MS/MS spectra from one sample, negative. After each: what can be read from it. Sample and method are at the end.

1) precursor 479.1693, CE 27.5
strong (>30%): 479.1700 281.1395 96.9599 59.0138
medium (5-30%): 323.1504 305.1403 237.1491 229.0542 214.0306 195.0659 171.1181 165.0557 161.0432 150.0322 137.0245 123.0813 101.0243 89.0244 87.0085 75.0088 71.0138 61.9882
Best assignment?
By mass alone: 171.1181 C13H15-, 123.0813 C8H11O-, 101.0243 C4H5O3-, 89.0244 C3H5O3-, 87.0085 C3H3O3-, 75.0088 C2H3O3-, 71.0138 C3H3O2-, 59.0138 C2H3O2-. Possible markers: 89.0244 (lactate). No confident formula. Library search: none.

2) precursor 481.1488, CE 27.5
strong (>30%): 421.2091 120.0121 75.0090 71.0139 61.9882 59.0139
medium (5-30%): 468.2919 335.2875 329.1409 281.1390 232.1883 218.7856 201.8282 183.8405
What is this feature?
By mass alone: 75.0090 C2H3O3-, 71.0139 C3H3O2-, 59.0139 C2H3O2-. No confident formula. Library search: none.

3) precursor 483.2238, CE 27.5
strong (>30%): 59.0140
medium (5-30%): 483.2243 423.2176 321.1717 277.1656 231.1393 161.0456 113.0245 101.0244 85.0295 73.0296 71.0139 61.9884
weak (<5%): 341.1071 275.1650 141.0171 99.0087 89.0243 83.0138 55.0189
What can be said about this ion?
Tentative composition C24H35O10-. Estimated probability 0.64.
Peak formulas, by exact mass: 59.0140 C2H3O2- | 71.0139 C3H3O2- | 73.0296 C3H5O2- | 83.0138 C4H3O2- | 85.0295 C4H5O2- | 99.0087 C4H3O3- | 101.0244 C4H5O3- | 113.0245 C5H5O3- | 161.0456 C6H9O5- | 231.1393 C15H19O2- | 277.1656 C13H25O6- | 483.2243 C24H35O10- precursor

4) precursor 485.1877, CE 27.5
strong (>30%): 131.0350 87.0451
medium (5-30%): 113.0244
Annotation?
By mass alone: 131.0350 C5H7O4-, 113.0244 C5H5O3-, 87.0451 C4H7O2-. Formula candidates: C20H29N4O10- (score 0.12, explains 100%). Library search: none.

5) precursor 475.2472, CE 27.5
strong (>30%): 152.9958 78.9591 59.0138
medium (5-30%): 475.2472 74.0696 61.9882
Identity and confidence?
Tentative composition C23H40O8P-. Estimated probability 0.81.
Peak formulas, by exact mass: 59.0138 C2H3O2- | 78.9591 O3P- | 152.9958 C3H6O5P- | 475.2472 C23H40O8P- precursor

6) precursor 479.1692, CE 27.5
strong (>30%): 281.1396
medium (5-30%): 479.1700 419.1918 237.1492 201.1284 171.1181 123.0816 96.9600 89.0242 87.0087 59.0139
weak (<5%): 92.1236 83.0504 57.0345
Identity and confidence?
By mass alone: 171.1181 C13H15-, 123.0816 C8H11O-, 89.0242 C3H5O3-, 87.0087 C3H3O3-, 59.0139 C2H3O2-. No confident formula. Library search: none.

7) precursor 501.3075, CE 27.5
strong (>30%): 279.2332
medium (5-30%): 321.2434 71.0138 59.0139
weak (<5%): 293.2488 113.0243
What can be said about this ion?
Likely formula C24H42O7 ([M+CH3COO]-, ion C26H45O9-). Estimated probability 0.71.
Peak formulas, by exact mass: 59.0139 C2H3O2- | 71.0138 C3H3O2- | 279.2332 C18H31O2- | 321.2434 C20H33O3-

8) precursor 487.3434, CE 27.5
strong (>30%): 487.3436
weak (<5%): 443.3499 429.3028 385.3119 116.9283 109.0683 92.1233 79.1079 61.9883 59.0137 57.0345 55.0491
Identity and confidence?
Tentative composition C30H47O5-. Estimated probability 0.88.
Peak formulas, by exact mass: 57.0345 C3H5O- | 59.0137 C2H3O2- | 385.3119 C26H41O2- | 487.3436 C30H47O5- precursor

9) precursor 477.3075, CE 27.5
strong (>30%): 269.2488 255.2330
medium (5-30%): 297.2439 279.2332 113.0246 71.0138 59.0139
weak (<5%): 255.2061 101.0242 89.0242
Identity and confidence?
Tentative composition C24H45O9-. Estimated probability 0.82.
Peak formulas, by exact mass: 59.0139 C2H3O2- | 71.0138 C3H3O2- | 113.0246 C5H5O3- | 255.2330 C16H31O2- | 269.2488 C17H33O2- | 279.2332 C18H31O2- | 297.2439 C18H33O3-

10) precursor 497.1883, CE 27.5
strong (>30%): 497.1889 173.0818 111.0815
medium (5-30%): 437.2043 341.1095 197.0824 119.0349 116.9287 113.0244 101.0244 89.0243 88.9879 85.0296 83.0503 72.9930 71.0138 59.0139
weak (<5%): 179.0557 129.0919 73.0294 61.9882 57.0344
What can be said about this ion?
Tentative composition C20H33O14-. Estimated probability 0.51.
Peak formulas, by exact mass: 57.0344 C3H5O- | 59.0139 C2H3O2- | 71.0138 C3H3O2- | 72.9930 C2HO3- | 73.0294 C3H5O2- | 83.0503 C5H7O- | 85.0296 C4H5O2- | 88.9879 C2HO4- | 89.0243 C3H5O3- | 101.0244 C4H5O3- | 111.0815 C7H11O- | 113.0244 C5H5O3- | 119.0349 C4H7O4- | 129.0919 C7H13O2- | 173.0818 C8H13O4- | 179.0557 C6H11O6- | 197.0824 C10H13O4- | 341.1095 C12H21O11- | 497.1889 C20H33O14- precursor

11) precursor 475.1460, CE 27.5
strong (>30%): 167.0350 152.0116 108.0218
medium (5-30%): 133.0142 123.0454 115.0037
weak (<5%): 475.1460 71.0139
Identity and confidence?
Tentatively COc1cc(C(=O)O)ccc1OC1OC(CO)C(O)C(O)C1OC1OC(C)C(O)C(O)C1O or a related isomer (C20H28O13, [M-H]-). Likely class: Tannins. Estimated probability 0.52.
Peak formulas, by exact mass: 71.0139 C3H3O2- | 108.0218 C6H4O2-• | 115.0037 C4H3O4- | 123.0454 C7H7O2- | 133.0142 C4H5O5- | 152.0116 C7H4O4-• | 167.0350 C8H7O4- | 475.1460 C20H27O13- precursor

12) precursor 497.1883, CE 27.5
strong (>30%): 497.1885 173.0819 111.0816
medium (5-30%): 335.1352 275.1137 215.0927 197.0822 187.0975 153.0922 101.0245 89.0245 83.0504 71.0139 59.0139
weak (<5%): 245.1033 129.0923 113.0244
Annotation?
Tentative composition C20H33O14-. Estimated probability 0.51.
Peak formulas, by exact mass: 59.0139 C2H3O2- | 71.0139 C3H3O2- | 83.0504 C5H7O- | 89.0245 C3H5O3- | 101.0245 C4H5O3- | 111.0816 C7H11O- | 153.0922 C9H13O2- | 173.0819 C8H13O4- | 187.0975 C9H15O4- | 197.0822 C10H13O4- | 215.0927 C10H15O5- | 275.1137 C12H19O7- | 335.1352 C14H23O9- | 497.1885 C20H33O14- precursor

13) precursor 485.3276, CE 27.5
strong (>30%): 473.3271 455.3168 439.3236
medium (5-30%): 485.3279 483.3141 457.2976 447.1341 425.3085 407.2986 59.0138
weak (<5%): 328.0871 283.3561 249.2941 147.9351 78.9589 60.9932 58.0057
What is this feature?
Tentative composition C30H45O5-. Estimated probability 0.87.
Peak formulas, by exact mass: 59.0138 C2H3O2- | 60.9932 CHO3- | 455.3168 C29H43O4- (CH2O lost) | 485.3279 C30H45O5- precursor

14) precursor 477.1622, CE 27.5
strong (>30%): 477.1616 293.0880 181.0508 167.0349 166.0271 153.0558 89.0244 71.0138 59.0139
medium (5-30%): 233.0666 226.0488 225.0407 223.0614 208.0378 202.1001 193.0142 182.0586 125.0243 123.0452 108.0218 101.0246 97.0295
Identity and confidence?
Likely formula C20H30O13 ([M-H]-, ion C20H29O13-). Estimated probability 0.79.
Peak formulas, by exact mass: 59.0139 C2H3O2- | 71.0138 C3H3O2- | 89.0244 C3H5O3- | 97.0295 C5H5O2- | 101.0246 C4H5O3- | 108.0218 C6H4O2-• | 123.0452 C7H7O2- | 125.0243 C6H5O3- | 153.0558 C8H9O3- | 166.0271 C8H6O4-• | 167.0349 C8H7O4- | 181.0508 C9H9O4- | 182.0586 C9H10O4-• | 193.0142 C9H5O5- | 208.0378 C10H8O5-• | 223.0614 C11H11O5- | 225.0407 C10H9O6- | 226.0488 C10H10O6-• | 233.0666 C9H13O7- | 293.0880 C11H17O9- | 477.1616 C20H29O13- precursor

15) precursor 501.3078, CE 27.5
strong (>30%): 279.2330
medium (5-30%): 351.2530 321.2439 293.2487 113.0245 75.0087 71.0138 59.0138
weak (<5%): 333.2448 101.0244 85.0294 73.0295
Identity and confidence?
Tentative composition C26H45O9-. Estimated probability 0.83.
Peak formulas, by exact mass: 59.0138 C2H3O2- | 71.0138 C3H3O2- | 73.0295 C3H5O2- | 75.0087 C2H3O3- | 85.0294 C4H5O2- | 101.0244 C4H5O3- | 113.0245 C5H5O3- | 279.2330 C18H31O2- | 293.2487 C19H33O2- | 321.2439 C20H33O3- | 351.2530 C21H35O4-

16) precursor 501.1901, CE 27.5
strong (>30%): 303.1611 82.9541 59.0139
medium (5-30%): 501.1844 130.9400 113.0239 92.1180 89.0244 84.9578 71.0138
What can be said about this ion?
By mass alone: 113.0239 C5H5O3-, 89.0244 C3H5O3-, 71.0138 C3H3O2-, 59.0139 C2H3O2-. Possible markers: 89.0244 (lactate). No confident formula. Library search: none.

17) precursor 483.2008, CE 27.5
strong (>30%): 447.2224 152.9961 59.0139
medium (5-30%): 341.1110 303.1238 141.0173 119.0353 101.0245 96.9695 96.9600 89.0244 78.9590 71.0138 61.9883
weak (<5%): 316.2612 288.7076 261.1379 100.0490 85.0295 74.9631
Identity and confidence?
Losses from the precursor: HCl to 447.2224. By mass alone: 101.0245 C4H5O3-, 89.0244 C3H5O3-, 71.0138 C3H3O2-, 59.0139 C2H3O2-. Possible markers: 89.0244 (lactate). No confident formula. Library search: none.

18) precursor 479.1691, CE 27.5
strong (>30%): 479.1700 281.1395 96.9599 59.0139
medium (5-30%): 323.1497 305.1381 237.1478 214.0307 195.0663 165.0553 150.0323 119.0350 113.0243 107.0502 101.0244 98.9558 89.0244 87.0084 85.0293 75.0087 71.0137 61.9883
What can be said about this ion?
By mass alone: 119.0350 C4H7O4-, 113.0243 C5H5O3-, 107.0502 C7H7O-, 101.0244 C4H5O3-, 89.0244 C3H5O3-, 87.0084 C3H3O3-, 85.0293 C4H5O2-, 75.0087 C2H3O3-, 71.0137 C3H3O2-, 59.0139 C2H3O2-. Possible markers: 89.0244 (lactate). No confident formula. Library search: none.

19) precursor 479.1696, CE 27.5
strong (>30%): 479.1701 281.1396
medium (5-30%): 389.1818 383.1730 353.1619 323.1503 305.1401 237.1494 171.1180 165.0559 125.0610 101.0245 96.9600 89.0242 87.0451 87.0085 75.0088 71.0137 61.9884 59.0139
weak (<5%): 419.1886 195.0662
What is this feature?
By mass alone: 171.1180 C13H15-, 125.0610 C7H9O2-, 101.0245 C4H5O3-, 89.0242 C3H5O3-, 87.0451 C4H7O2-, 87.0085 C3H3O3-, 75.0088 C2H3O3-, 71.0137 C3H3O2-, 59.0139 C2H3O2-. No confident formula. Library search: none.

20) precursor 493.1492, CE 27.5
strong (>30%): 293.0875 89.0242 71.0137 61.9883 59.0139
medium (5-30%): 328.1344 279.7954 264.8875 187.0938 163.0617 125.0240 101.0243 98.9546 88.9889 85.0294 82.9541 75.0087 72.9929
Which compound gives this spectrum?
Tentative composition C21H30ClO11-. Estimated probability 0.76.
Peak formulas, by exact mass: 59.0139 C2H3O2- | 71.0137 C3H3O2- | 72.9929 C2HO3- | 75.0087 C2H3O3- | 82.9541 ClO3- | 85.0294 C4H5O2- | 88.9889 C2HO4- | 89.0242 C3H5O3- | 101.0243 C4H5O3- | 125.0240 C6H5O3- | 163.0617 C6H11O5- | 293.0875 C11H17O9-

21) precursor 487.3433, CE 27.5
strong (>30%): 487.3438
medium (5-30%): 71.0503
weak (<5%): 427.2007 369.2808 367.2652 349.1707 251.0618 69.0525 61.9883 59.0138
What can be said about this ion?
Tentative composition C30H47O5-. Estimated probability 0.74.
Peak formulas, by exact mass: 59.0138 C2H3O2- | 71.0503 C4H7O- | 487.3438 C30H47O5- precursor

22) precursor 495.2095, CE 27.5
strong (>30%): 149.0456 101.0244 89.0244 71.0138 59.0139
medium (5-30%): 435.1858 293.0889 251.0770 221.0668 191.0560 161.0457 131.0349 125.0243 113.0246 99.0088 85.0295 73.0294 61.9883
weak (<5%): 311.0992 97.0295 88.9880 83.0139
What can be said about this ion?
Tentative composition C21H35O13-. Estimated probability 0.84.
Peak formulas, by exact mass: 59.0139 C2H3O2- | 71.0138 C3H3O2- | 73.0294 C3H5O2- | 85.0295 C4H5O2- | 89.0244 C3H5O3- | 99.0088 C4H3O3- | 101.0244 C4H5O3- | 113.0246 C5H5O3- | 125.0243 C6H5O3- | 131.0349 C5H7O4- | 149.0456 C5H9O5- | 161.0457 C6H9O5- | 191.0560 C7H11O6- | 221.0668 C8H13O7- | 251.0770 C9H15O8- | 435.1858 C19H31O11- (C2H4O2 lost)

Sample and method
Study organism: Manihot esculenta
Instrument: Q Exactive
Title: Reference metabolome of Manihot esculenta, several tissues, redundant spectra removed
